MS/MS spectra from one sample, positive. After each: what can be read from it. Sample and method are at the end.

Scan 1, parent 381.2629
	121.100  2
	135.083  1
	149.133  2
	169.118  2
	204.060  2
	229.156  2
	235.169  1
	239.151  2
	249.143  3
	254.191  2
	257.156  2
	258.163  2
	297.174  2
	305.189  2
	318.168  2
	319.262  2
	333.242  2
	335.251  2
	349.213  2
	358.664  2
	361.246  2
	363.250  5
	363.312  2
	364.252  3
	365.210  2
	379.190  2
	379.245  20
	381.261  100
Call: Neutral losses: H2O to 363.250. Fragments with one fitting formula: 149.133 C11H17+. RT = 424 s

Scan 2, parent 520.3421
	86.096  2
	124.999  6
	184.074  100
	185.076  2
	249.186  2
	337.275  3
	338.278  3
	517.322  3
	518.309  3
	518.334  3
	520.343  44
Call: Tentatively the lipid LPC 18:2 (C26H50NO7P, [M+H]+). A better scan would help confirm this. (p = 0.58). RT = 427 s.
Peak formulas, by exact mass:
- 520.343 = C26H51NO7P+ precursor
- 184.074 = C5H15NO4P+

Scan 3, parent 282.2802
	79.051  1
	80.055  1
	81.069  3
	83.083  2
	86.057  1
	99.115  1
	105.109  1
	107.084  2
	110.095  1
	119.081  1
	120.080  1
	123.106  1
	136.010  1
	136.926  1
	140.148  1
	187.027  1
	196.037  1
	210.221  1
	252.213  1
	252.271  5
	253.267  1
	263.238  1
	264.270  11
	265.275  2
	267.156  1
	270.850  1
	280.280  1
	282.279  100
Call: Ion formula C18H36NO+; adduct and structure open. RT = 422 s

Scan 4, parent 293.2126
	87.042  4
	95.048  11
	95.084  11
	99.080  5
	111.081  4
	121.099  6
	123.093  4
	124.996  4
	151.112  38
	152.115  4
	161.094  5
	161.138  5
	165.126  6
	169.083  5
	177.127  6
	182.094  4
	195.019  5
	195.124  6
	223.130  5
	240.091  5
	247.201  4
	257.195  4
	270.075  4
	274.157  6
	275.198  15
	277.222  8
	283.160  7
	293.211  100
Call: Ion formula C18H29O3+; adduct and structure open. RT = 430 s

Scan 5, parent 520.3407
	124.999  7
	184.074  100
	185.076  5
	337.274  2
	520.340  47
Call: Ion C26H51NO7P+, likely [M+H]+ of C26H50NO7P; structure open. Class: Glycerophospholipids. (p = 0.96). RT = 429 s.
Peak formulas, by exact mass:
- 520.340 = C26H51NO7P+ precursor
- 184.074 = C5H15NO4P+
- 124.999 = C2H6O4P+

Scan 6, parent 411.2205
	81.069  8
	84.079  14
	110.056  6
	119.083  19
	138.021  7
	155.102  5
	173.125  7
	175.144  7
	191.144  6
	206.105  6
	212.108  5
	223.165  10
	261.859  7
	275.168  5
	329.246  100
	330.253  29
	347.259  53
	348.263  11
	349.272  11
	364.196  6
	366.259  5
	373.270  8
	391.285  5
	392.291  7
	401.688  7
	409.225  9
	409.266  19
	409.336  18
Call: Ion C20H36NaO5S+, likely [M+Na]+ of C20H36O5S; structure open. Class: Fatty Acyls. A better scan would help confirm this. (p = 0.83). RT = 426 s.
Peak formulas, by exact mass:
- 329.246 = C20H34NaO2+ loss of H2O3S
- 275.168 = C14H27O3S+
- 191.144 = C13H19O+
- 81.069 = C6H9+

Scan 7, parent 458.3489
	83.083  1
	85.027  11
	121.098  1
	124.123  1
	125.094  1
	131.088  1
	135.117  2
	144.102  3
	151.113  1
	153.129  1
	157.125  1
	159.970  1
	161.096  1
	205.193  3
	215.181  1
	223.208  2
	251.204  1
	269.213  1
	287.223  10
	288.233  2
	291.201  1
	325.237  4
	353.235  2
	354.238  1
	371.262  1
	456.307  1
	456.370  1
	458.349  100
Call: Best ion formula, uncertain: C25H48NO6+. RT = 420 s

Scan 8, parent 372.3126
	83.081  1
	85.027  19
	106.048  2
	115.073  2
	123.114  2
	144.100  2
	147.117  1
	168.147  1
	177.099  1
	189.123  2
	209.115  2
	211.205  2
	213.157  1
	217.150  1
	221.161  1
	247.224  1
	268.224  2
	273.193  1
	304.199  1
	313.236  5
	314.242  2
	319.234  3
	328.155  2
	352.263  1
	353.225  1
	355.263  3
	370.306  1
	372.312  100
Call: Ion formula C21H42NO4+; adduct and structure open. A better scan would help confirm this. RT = 426 s

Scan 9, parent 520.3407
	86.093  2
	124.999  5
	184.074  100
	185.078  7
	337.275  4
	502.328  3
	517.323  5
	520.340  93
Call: Probably LPC 18:2, C26H50NO7P, as [M+H]+. (p = 0.83). RT = 430 s.
Peak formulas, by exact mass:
- 520.340 = C26H51NO7P+ precursor
- 337.275 = C21H37O3+
- 184.074 = C5H15NO4P+
- 124.999 = C2H6O4P+

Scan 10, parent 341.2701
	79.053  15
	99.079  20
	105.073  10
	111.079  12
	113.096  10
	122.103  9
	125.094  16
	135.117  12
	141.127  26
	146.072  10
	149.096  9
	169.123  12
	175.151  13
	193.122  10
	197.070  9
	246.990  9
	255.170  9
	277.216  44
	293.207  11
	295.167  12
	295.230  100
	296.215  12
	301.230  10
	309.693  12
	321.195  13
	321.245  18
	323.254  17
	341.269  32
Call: Ion formula C20H37O4+; adduct and structure open. Some main peaks are unassigned, so the spectrum may be mixed. RT = 422 s

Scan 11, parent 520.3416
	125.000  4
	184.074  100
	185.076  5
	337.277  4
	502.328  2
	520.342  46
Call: Probably LPC 18:2, C26H50NO7P, as [M+H]+. (p = 0.84). RT = 428 s.
Peak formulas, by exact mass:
- 520.342 = C26H51NO7P+ precursor
- 184.074 = C5H15NO4P+

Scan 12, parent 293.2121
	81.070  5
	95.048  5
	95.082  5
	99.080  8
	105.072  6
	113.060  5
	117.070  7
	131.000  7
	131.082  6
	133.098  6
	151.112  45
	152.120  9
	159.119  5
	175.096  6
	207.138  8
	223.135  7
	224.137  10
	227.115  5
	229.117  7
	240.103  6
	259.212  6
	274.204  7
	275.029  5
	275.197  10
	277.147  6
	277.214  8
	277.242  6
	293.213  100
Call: Ion formula C18H29O3+; adduct and structure open. RT = 429 s

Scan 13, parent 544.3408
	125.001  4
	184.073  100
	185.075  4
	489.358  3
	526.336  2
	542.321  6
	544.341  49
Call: Tentatively the lipid LPC 20:4 (C28H50NO7P, [M+H]+). (p = 0.52). RT = 430 s.
Peak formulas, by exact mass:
- 544.341 = C28H51NO7P+ precursor
- 184.073 = C5H15NO4P+
- 125.001 = C2H6O4P+

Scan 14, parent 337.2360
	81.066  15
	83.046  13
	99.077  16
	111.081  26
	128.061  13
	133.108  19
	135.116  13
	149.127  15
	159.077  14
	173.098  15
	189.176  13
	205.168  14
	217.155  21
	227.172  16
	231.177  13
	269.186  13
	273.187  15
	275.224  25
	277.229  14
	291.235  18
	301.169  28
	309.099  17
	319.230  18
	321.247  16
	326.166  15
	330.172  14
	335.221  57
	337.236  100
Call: Fragments with one fitting formula: 135.116 C10H15+. RT = 422 s

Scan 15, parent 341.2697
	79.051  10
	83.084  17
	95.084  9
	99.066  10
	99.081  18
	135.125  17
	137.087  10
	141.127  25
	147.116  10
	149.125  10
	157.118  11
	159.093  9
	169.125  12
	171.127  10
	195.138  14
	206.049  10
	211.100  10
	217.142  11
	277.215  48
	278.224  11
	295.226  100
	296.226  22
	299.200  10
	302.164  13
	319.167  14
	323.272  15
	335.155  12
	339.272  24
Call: Best ion formula, uncertain: C20H37O4+. (p = 0.83). RT = 425 s.
Peak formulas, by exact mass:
- 295.226 = C18H31O3+ loss of C2H6O
- 278.224 = C18H30O2+•
- 277.215 = C18H29O2+ loss of C2H8O2
- 195.138 = C12H19O2+
- 147.116 = C11H15+
- 141.127 = C9H17O+
- 99.081 = C6H11O+

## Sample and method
Species: Mus musculus
MS platform: maXis
Preparation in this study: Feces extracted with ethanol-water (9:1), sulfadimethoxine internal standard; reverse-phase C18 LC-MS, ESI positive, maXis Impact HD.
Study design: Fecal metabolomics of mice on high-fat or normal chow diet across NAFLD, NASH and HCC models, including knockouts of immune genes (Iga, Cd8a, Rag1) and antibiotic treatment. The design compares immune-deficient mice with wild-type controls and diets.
Sample: time: 11 months; genotype: Iga knockout; strain: C57Bl/6; material: feces; method: reverse phase C18, ESI positive, maXis Impact HD; treatment: high-fat diet; antibiotics: none; extract: ethanol-water (9:1); health: obese no IgA
Study: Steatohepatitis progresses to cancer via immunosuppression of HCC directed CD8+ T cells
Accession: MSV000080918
